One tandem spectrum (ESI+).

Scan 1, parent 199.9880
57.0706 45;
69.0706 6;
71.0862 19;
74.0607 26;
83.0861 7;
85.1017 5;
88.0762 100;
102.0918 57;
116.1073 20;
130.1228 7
Likely inorganic or metal-containing ion. This scan alone may not settle the call. It comes off at 579 s.

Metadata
Source given for the study: environmental samples
Mass spectrometer: Q Exactive HF
Preparation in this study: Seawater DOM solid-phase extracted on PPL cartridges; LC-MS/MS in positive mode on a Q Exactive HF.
Sample: extract: PPL solid-phase extraction; setting: incubation experiment E2; method: LC-MS/MS positive mode, Q Exactive HF; material: seawater dissolved organic matter
Dataset: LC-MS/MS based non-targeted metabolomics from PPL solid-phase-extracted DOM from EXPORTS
